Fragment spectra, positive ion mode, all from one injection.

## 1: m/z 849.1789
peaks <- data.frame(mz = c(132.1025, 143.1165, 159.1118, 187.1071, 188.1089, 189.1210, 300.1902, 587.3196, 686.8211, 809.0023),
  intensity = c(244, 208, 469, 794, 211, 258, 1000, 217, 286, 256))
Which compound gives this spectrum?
Small ions: 132.1025 C6H14NO2+. Formula: undetermined. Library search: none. Retention time: 274 s.

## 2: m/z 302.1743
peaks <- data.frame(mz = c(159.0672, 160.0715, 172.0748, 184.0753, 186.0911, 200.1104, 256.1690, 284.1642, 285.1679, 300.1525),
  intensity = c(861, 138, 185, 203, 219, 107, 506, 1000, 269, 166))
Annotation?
Ion C18H24NO3+, likely [M+H]+ of C18H23NO3; structure open. (p = 0.79). Retention time: 274 s.
Annotated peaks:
159.0672: C10H9NO+•
172.0748: C11H10NO+
184.0753: C12H10NO+
186.0911: C12H12NO+
256.1690: C17H22NO+ (loss of CH2O2)
284.1642: C18H22NO2+ (loss of H2O)
Ranked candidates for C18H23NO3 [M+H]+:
CC1(C(=O)O)CCC(C(=O)N2CCc3ccccc32)C1(C)C: 0.10
O=C(O)CCCCCCCCc1cc(=O)c2ccccc2[nH]1 (in silico): 0.03
other: 0.87

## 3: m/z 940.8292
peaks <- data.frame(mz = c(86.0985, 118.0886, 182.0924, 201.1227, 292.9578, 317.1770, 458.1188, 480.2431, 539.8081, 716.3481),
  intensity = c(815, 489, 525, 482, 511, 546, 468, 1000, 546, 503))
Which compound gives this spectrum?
Ion formula probably C60H110NO6+. Much of the strong signal is not assigned to this ion. Retention time: 315 s.

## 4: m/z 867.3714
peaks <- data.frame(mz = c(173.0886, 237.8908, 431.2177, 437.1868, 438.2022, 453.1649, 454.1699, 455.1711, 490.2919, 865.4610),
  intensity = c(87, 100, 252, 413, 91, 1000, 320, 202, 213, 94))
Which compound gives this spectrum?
Formula: undetermined. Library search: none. Retention time: 360 s.

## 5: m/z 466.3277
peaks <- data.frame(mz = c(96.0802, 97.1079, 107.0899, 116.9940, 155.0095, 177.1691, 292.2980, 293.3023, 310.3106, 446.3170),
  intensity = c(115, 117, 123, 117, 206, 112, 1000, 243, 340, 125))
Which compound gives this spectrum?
A weak lead: LPE O-18:1, C23H48NO6P, [M+H]+. (p = 0.57). Retention time: 417 s.
Annotated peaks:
96.0802: C6H10N+
155.0095: C3H8O5P+
292.2980: C20H38N+
310.3106: C20H40NO+

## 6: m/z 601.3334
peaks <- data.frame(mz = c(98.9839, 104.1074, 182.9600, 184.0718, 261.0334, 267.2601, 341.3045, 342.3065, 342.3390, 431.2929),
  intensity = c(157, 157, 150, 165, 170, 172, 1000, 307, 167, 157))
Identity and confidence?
A weak lead: LPI 18:0, C27H53O12P, [M+H]+. Retention time: 429 s.

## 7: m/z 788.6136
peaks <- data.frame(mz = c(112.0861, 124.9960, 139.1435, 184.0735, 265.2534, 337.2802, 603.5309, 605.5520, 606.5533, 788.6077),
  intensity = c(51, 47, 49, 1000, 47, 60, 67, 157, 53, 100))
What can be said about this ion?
Ion C44H87NO8P+, likely [M+H]+ of C44H86NO8P; structure open. (p = 0.83). Retention time: 444 s.
Annotated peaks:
184.0735: C5H15NO4P+
265.2534: C18H33O+
603.5309: C39H71O4+
605.5520: C39H73O4+
788.6077: C44H87NO8P+ (precursor)

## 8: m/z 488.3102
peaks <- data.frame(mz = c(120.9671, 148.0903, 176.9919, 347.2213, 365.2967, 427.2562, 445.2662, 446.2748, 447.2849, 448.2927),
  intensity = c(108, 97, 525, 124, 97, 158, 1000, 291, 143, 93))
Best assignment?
A weak lead: LPE O-18:1, C23H48NO6P, [M+Na]+. (p = 0.63). Retention time: 450 s.
Annotated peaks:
176.9919: C3H7NaO5P+
427.2562: C21H41NaO5P+ (loss of C2H7NO)
445.2662: C21H43NaO6P+ (loss of C2H5N)

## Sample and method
Organism: Homo sapiens
Acquired on: maXis
Material: sputum
Method: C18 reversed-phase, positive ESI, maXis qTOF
Title: Cross Sectional CF Sputum Samples
